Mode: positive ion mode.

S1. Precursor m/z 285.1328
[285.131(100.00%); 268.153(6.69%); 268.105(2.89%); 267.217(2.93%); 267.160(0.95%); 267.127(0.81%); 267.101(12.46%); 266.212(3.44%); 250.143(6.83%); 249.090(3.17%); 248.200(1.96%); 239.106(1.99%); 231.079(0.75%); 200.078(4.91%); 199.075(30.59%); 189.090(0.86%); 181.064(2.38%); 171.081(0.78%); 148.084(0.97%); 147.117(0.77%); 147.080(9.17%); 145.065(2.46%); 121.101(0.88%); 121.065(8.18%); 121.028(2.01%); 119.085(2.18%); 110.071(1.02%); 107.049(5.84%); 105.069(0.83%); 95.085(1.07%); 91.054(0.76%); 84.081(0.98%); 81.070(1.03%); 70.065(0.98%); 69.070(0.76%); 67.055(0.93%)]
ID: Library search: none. Ranked ion formulas (unconfirmed): C15H17N4O2+, score 0.15. tR 2.6 min.

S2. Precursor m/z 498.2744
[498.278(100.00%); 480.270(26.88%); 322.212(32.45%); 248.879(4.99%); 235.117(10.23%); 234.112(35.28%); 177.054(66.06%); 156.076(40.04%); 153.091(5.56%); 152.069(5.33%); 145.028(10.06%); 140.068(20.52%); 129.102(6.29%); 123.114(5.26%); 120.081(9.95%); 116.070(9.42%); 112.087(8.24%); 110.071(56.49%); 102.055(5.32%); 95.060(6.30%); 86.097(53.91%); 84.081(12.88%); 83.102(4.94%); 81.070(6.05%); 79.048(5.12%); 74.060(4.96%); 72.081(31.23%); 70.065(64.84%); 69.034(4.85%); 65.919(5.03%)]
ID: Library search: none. Formula: undetermined. Fragments with one fitting formula: 116.070 C5H10NO2+, 102.055 C4H8NO2+, 86.097 C5H12N+, 84.081 C5H10N+, 81.070 C6H9+, 74.060 C3H8NO+, 72.081 C4H10N+, 70.065 C4H8N+. Often a marker: 86.097 (leucine or isoleucine immonium), 84.081 (lysine or pipecolate immonium), 70.065 (proline immonium); isomers are possible. tR 2.6 min.

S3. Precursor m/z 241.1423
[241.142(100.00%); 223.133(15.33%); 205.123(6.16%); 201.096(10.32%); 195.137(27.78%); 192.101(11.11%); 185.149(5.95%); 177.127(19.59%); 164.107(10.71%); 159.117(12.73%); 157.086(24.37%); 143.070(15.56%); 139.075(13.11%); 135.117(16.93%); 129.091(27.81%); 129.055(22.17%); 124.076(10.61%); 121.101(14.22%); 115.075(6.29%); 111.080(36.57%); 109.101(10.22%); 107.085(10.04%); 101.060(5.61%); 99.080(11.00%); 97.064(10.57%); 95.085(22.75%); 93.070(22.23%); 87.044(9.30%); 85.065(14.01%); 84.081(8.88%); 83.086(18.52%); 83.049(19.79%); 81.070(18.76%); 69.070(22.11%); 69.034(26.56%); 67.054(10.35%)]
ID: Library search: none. Formula: undetermined. Precursor loses H2O to 223.133, CH2O2 to 195.137, CH2O2 + H2O to 177.127, C6H10O4 to 95.085. Fragments with one fitting formula: 135.117 C10H15+, 109.101 C8H13+, 93.070 C7H9+, 87.044 C4H7O2+, 84.081 C5H10N+, 83.086 C6H11+, 81.070 C6H9+, 69.070 C5H9+, 67.054 C5H7+. Often a marker: 84.081 (lysine or pipecolate immonium); isomers are possible. tR 2.6 min.

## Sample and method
Species: Mus musculus
Instrument: Q Exactive
Study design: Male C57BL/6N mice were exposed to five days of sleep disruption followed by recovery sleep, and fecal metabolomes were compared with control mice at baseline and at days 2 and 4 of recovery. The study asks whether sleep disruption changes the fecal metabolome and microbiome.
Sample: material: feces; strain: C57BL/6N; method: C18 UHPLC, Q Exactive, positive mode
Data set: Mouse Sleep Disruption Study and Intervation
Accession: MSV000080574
